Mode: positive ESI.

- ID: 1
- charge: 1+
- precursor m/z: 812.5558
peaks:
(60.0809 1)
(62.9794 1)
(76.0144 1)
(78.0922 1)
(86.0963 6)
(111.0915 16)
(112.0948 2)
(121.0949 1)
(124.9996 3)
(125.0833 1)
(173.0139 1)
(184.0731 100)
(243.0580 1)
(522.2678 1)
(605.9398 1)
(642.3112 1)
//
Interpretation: Small ions: 111.0915 C6H11N2+, 86.0963 C5H12N+. No formula scored well. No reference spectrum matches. Retention 15.9 min.

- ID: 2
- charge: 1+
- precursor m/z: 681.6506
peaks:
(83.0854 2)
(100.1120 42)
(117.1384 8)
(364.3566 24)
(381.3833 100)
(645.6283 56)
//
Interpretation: Mass differences fit 2 H2O to 645.6283. Fragment formulas: 645.6283 C42H81N2O2+, 381.3833 C24H49N2O+. Tentatively CCCCCCC(O)CCCCCCCCCCC(=O)NCCCCCCNC(=O)CCCCCCCCCCC(O)CCCCCC or a related isomer (C42H84N2O4, [M+H]+). Class: Fatty Acyls. (p = 0.51). Retention 15.4 min.
Chance of each structure for C42H84N2O4 [M+H]+: 0.51 CCCCCCC(O)CCCCCCCCCCC(=O)NCCCCCCNC(=O)CCCCCCCCCCC(O)CCCCCC; 0.49 none of these

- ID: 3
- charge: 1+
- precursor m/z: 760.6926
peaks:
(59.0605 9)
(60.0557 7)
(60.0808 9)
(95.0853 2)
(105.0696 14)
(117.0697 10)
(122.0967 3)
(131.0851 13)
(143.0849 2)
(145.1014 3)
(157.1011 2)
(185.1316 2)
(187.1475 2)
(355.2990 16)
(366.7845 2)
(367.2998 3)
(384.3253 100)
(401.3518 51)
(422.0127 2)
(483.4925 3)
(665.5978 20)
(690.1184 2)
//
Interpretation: Small ions: 131.0851 C10H11+, 117.0697 C9H9+, 105.0696 C8H9+, 60.0808 C3H10N+, 59.0605 C2H7N2+. No formula scored well. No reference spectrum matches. Retention 12.9 min.

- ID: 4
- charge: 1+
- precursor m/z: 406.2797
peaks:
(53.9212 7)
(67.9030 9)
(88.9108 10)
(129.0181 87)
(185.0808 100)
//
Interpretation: C20H40NO7+; most likely C20H36O7 as [M+NH4]+. No structure assigned. Class: Carboxylic acids and derivatives. This scan alone may not settle the call. (p = 0.93). Retention 15.6 min.
Chance of each structure for C20H36O7 [M+NH4]+: 0.25 CCCCCCOC(=O)C(O)(CC(=O)OCCCC)CC(=O)OCCCC; 0.13 CCCCCCOC(=O)CC(O)(CC(=O)OCCCC)C(=O)OCCCC (in silico); 0.03 tributyl 2-ethoxypropane-1,2,3-tricarboxylate, CCCCOC(=O)CC(CC(=O)OCCCC)(OCC)C(=O)OCCCC; 0.59 none of these

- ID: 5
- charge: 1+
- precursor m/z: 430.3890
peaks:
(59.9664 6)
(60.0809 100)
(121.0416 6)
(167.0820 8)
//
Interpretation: Ion formula probably C25H52NO4+. (p = 0.68). Retention 12.2 min.

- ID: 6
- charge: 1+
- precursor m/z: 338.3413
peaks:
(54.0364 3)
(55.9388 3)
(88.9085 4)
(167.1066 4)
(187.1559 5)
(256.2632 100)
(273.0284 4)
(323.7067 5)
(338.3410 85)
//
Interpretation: Ion formula probably C22H44NO+. (p = 0.78). Retention 16.6 min.
Chance of each structure for C22H43NO [M+H]+: 0.17 N-cyclohexylhexadecanamide, CCCCCCCCCCCCCCCC(=O)NC1CCCCC1; 0.83 none of these

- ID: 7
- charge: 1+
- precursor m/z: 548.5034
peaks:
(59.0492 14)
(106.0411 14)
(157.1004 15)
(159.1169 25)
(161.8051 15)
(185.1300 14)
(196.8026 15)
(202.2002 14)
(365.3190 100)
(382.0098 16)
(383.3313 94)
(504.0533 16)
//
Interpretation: Small ions: 159.1169 C12H15+, 157.1004 C12H13+, 59.0492 C3H7O+. No formula scored well. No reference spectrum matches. Retention 15.1 min.

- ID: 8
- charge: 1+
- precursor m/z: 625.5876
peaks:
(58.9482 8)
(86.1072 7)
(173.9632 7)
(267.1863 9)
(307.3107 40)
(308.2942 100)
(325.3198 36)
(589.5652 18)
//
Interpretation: Mass differences fit 2 H2O to 589.5652. Fragments: 308.2942 C20H38NO+, 307.3107 C20H39N2+. Tentatively CCCCCCC(O)CCCCCCCCCCC(=O)NCCNC(=O)CCCCCCCCCCC(O)CCCCCC or a related isomer (C38H76N2O4, [M+H]+). Class: Fatty Acyls. (p = 0.54). Retention 12.5 min.
Chance of each structure for C38H76N2O4 [M+H]+: 0.54 CCCCCCC(O)CCCCCCCCCCC(=O)NCCNC(=O)CCCCCCCCCCC(O)CCCCCC; 0.46 none of these

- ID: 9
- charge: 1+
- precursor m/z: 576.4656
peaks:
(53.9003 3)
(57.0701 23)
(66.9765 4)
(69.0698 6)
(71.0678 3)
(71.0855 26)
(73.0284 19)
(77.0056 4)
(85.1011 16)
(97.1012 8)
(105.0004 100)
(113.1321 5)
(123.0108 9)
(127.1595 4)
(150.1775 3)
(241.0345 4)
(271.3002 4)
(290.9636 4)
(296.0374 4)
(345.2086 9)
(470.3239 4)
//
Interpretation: Peaks explained: 105.0004 C3H5O2S+, 73.0284 C3H5O2+, 71.0855 C5H11+, 57.0701 C4H9+. C32H66NO5S+; most likely C32H62O5S as [M+NH4]+. No structure assigned. Class: Carboxylic acids and derivatives. (p = 0.89). Retention 16.2 min.
Chance of each structure for C32H62O5S [M+NH4]+: 0.20 CCCCCCCCCCCCCCOC(=O)CCS(=O)CCC(=O)OCCCCCCCCCCCC (in silico); 0.80 none of these

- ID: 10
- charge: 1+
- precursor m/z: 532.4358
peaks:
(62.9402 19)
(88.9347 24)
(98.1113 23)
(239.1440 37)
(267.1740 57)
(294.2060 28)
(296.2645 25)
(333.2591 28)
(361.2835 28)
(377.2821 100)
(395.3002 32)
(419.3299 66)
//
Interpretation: Formula candidates: C33H58NO4+ (45% of fragment height). Under C33H58NO4+: main product ions: 419.3299 C30H43O+, 267.1740 C19H23O+, 239.1440 C17H19O+. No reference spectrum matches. Retention 12.7 min.

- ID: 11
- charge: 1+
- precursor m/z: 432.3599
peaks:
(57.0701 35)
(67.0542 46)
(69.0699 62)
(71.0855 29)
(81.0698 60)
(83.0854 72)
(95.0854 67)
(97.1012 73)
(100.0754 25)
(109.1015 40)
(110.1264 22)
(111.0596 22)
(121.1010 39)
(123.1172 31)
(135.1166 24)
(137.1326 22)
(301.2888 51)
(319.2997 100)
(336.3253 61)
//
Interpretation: Small ions: 97.1012 C7H13+, 95.0854 C7H11+, 83.0854 C6H11+, 81.0698 C6H9+, 69.0699 C5H9+. Formula candidates: C24H51NO3P+ (93% of fragment height); C26H46N3O2+ (93% of fragment height). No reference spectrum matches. Retention 14.2 min.

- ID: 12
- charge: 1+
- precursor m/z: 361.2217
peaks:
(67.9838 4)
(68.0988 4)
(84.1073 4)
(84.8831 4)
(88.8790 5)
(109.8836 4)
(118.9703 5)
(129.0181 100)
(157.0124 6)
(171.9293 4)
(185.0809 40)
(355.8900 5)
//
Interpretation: Fragment formulas: 185.0809 C9H13O4+, 157.0124 C6H5O5+, 129.0181 C5H5O4+. [M+H]+ of C18H32O7; probably Tributyl citrate, CCCCOC(=O)CC(O)(CC(=O)OCCCC)C(=O)OCCCC or a near isomer. Class: Carboxylic acids and derivatives. (p = 0.89). Retention 12.4 min.
Chance of each structure for C18H32O7 [M+H]+: 0.40 Tributyl citrate, CCCCOC(=O)CC(O)(CC(=O)OCCCC)C(=O)OCCCC; 0.05 tris(2-methylpropyl) 2-hydroxypropane-1,2,3-tricarboxylate, CC(C)COC(=O)CC(O)(CC(=O)OCC(C)C)C(=O)OCC(C)C; 0.55 none of these

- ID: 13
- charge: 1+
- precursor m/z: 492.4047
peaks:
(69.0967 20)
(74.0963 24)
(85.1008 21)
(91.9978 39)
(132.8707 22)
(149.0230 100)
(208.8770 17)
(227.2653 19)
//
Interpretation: Small ions: 85.1008 C6H13+, 74.0963 C4H12N+. No formula scored well. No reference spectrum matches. Retention 15.8 min.

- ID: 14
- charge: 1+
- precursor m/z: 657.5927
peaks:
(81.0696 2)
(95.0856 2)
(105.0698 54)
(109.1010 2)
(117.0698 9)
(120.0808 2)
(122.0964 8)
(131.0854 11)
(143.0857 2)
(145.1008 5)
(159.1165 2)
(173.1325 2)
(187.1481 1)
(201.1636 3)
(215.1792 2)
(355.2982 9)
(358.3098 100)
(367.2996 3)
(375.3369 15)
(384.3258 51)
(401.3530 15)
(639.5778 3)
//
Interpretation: Main product ions: 358.3098 C24H40NO+, 105.0698 C8H9+. Ion formula probably C42H77N2O3+. (p = 0.65). Retention 16.2 min.

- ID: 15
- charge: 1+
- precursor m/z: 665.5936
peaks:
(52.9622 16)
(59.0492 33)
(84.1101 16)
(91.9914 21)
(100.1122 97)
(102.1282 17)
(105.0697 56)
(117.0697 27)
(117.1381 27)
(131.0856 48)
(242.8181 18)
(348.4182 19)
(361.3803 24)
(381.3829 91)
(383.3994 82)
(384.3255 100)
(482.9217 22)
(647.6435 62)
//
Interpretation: Small ions: 131.0856 C10H11+, 117.0697 C9H9+, 105.0697 C8H9+, 100.1122 C6H14N+, 59.0492 C3H7O+. Formula candidates: C44H77N2O2+ (70% of fragment height); C39H77N4O4+ (70% of fragment height). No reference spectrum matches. Retention 12.9 min.

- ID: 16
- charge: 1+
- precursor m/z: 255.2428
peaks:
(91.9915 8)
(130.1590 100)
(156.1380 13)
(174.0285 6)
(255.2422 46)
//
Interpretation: Assigned ions: 156.1380 C9H18NO+, 130.1590 C8H20N+. C15H31N2O+; most likely C15H30N2O as [M+H]+. No structure assigned. (p = 0.86). Retention 13.8 min.
Chance of each structure for C15H30N2O [M+H]+: 0.27 1,1-dibutyl-3-cyclohexylurea, CCCCN(CCCC)C(=O)NC1CCCCC1; 0.13 3-cyclohexyl-1,1-bis(2-methylpropyl)urea, CC(C)CN(CC(C)C)C(=O)NC1CCCCC1; 0.08 1-cyclohexyl-3-octylurea, CCCCCCCCNC(=O)NC1CCCCC1; 0.52 none of these

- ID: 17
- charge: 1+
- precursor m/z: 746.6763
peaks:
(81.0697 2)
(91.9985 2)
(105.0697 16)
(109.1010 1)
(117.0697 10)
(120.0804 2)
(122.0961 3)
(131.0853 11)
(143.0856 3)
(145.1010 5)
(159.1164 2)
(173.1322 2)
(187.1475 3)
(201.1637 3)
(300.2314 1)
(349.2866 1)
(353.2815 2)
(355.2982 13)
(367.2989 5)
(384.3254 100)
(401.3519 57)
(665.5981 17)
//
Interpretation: Small ions: 145.1010 C11H13+, 131.0853 C10H11+, 117.0697 C9H9+, 105.0697 C8H9+. Formula candidates: C46H88N3O4+ (100% of fragment height). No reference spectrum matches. Retention 12.9 min.

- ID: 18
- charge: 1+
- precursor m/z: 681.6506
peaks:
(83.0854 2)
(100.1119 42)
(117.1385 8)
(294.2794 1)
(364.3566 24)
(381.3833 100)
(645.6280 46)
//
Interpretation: Mass differences fit 2 H2O to 645.6280. Tentatively CCCCCCC(O)CCCCCCCCCCC(=O)NCCCCCCNC(=O)CCCCCCCCCCC(O)CCCCCC or a related isomer (C42H84N2O4, [M+H]+). Class: Fatty Acyls. (p = 0.51). Retention 14.9 min.
Chance of each structure for C42H84N2O4 [M+H]+: 0.51 CCCCCCC(O)CCCCCCCCCCC(=O)NCCCCCCNC(=O)CCCCCCCCCCC(O)CCCCCC; 0.49 none of these

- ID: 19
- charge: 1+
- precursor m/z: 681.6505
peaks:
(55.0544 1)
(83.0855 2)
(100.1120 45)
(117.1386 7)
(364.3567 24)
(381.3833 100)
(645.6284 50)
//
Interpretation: Mass differences fit 2 H2O to 645.6284. Fragment formulas: 645.6284 C42H81N2O2+, 381.3833 C24H49N2O+. Tentatively CCCCCCC(O)CCCCCCCCCCC(=O)NCCCCCCNC(=O)CCCCCCCCCCC(O)CCCCCC or a related isomer (C42H84N2O4, [M+H]+). Class: Fatty Acyls. (p = 0.51). Retention 14.2 min.
Chance of each structure for C42H84N2O4 [M+H]+: 0.51 CCCCCCC(O)CCCCCCCCCCC(=O)NCCCCCCNC(=O)CCCCCCCCCCC(O)CCCCCC; 0.49 none of these

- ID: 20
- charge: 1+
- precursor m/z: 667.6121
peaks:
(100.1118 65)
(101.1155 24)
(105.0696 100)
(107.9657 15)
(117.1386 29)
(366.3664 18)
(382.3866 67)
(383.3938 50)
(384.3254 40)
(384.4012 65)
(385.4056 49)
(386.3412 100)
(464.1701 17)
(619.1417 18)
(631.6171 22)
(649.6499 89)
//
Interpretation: Ion formula probably C44H79N2O2+. Another ion of the same compound would help confirm this. Retention 16.2 min.

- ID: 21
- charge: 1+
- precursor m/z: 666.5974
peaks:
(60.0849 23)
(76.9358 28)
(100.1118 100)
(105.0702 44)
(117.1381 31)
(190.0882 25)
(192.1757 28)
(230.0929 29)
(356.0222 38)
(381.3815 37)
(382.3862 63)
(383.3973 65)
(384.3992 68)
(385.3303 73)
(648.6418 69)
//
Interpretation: Small ions: 117.1381 C6H17N2+, 105.0702 C8H9+, 100.1118 C6H14N+. No formula scored well. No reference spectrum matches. Retention 14.0 min.

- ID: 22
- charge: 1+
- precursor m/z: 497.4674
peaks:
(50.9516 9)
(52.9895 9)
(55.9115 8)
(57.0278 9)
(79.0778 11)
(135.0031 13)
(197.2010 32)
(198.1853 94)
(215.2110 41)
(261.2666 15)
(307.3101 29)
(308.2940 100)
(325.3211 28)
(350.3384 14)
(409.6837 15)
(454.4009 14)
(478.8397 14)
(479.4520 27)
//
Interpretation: Formula candidates: C30H61N2O3+ (50% of fragment height). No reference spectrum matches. Retention 12.7 min.

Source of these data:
Source: Homo sapiens
Acquired on: Thermo Q Exactive Orbitrap
This injection: time: 24 hours; genotype: wild type; strain: A549; material: lung cancer cells; treatment: 13C3 serine tracer; method: reversed phase C30, positive mode
Data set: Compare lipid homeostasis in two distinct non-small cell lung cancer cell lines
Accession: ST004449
